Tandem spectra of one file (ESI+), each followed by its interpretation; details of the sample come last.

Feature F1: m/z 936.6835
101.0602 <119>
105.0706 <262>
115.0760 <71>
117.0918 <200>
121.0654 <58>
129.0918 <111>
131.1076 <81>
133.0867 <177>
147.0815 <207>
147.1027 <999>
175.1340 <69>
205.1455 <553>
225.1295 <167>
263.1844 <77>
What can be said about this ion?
Best ion formula, uncertain: C46H98NO17+. Eluted at 10.1 min.
Peak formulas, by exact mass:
  101.0602: C5H9O2+
  105.0706: C8H9+
  115.0760: C6H11O2+
  117.0918: C6H13O2+
  121.0654: C8H9O+
  129.0918: C7H13O2+
  131.1076: C7H15O2+
  147.0815: C10H11O+
  205.1455: C13H19NO+•
  263.1844: C13H27O5+

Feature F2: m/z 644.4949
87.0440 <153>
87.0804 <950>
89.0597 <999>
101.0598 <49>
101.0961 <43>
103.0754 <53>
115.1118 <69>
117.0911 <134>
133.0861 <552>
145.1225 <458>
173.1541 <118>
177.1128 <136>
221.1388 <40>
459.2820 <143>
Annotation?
C32H70NO11+; most likely C32H66O11 as [M+NH4]+. No structure assigned. Eluted at 10.2 min.
Candidates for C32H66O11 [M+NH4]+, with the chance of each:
  CCCCCCCCCCCCOCCOCCOCCOCCOCCOCCOCCOCCOCCOCCO: 0.15
  CCCCCCCCOCCOCCOCCOCCOCCOCCOCCOCCOCCOCCOCCCC: 0.13
  other: 0.72
Peak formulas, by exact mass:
  87.0440: C4H7O2+
  87.0804: C5H11O+
  89.0597: C4H9O2+
  101.0598: C5H9O2+
  101.0961: C6H13O+
  103.0754: C5H11O2+
  115.1118: C7H15O+
  117.0911: C6H13O2+
  145.1225: C8H17O2+
  173.1541: C10H21O2+
  177.1128: C8H17O4+
  221.1388: C10H21O5+
  459.2820: C20H43O11+

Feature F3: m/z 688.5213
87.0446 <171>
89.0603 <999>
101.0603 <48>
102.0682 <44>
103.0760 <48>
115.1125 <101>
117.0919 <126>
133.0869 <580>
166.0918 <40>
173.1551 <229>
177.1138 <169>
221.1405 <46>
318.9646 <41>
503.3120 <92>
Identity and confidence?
C34H74NO12+; most likely C34H70O12 as [M+NH4]+. No structure assigned. This scan alone may not settle the call. Eluted at 10.2 min.
Peak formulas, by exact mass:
  87.0446: C4H7O2+
  89.0603: C4H9O2+
  101.0603: C5H9O2+
  103.0760: C5H11O2+
  115.1125: C7H15O+
  117.0919: C6H13O2+

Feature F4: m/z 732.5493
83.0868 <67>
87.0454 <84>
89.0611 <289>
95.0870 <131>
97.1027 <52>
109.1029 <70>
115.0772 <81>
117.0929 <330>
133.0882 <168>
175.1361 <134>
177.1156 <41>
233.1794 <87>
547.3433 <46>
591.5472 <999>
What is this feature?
Best ion formula, uncertain: C36H78NO13+. This scan alone may not settle the call. Eluted at 10.3 min.

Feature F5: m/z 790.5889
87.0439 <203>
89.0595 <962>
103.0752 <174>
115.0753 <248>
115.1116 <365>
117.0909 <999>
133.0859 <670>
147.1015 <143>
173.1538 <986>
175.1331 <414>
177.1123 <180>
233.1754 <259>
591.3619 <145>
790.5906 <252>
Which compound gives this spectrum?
Best ion formula, uncertain: C39H84NO14+. Eluted at 10.3 min.
Peak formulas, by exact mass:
  87.0439: C4H7O2+
  89.0595: C4H9O2+
  103.0752: C5H11O2+
  115.0753: C6H11O2+
  115.1116: C7H15O+
  117.0909: C6H13O2+
  147.1015: C7H15O3+
  173.1538: C10H21O2+
  175.1331: C9H19O3+
  177.1123: C8H17O4+
  233.1754: C12H25O4+
  790.5906: C39H84NO14+ (precursor)

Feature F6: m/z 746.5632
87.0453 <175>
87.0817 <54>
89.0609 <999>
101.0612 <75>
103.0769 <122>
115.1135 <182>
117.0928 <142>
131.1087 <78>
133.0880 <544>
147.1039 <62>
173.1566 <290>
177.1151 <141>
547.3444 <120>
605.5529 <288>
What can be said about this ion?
Best ion formula, uncertain: C37H80NO13+. This scan alone may not settle the call. Eluted at 10.3 min.

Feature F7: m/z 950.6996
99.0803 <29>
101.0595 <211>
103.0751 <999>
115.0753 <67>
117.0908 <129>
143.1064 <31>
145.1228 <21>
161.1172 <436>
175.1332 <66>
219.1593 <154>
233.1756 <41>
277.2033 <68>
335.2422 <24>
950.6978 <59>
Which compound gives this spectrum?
Best ion formula, uncertain: C47H100NO17+. Eluted at 10.3 min.
Candidates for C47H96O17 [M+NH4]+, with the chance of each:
  CC(O)COC(C)COC(C)COC(C)COC(C)COC(C)COC(C)COC(C)COC(C)COC(C)COC(C)COC(C)COC(C)COC(C)COC(C)COCCO (in silico): 0.08
  CC(CO)OCC(C)OCC(C)OCC(C)OCC(C)OCC(C)OCC(C)OCC(C)OCC(C)OCC(C)OCC(C)OCC(C)OCC(C)OCC(C)OCC(C)OCCO (in silico): 0.05
  other: 0.87
Peak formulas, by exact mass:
  101.0595: C5H9O2+
  103.0751: C5H11O2+
  115.0753: C6H11O2+
  117.0908: C6H13O2+
  161.1172: C8H17O3+
  175.1332: C9H19O3+
  219.1593: C11H23O4+
  233.1756: C12H25O4+
  950.6978: C47H100NO17+ (precursor)

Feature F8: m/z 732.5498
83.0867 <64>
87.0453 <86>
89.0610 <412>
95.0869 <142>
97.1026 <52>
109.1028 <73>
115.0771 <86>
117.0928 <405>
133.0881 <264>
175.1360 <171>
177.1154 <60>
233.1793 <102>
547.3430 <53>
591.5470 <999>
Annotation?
Best ion formula, uncertain: C36H78NO13+. This scan alone may not settle the call. Eluted at 10.5 min.

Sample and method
Species: Escherichia coli
MS platform: Orbitrap ID-X
Sample: extract: XAD resin; method: Orbitrap ID-X LC-MS/MS
Study: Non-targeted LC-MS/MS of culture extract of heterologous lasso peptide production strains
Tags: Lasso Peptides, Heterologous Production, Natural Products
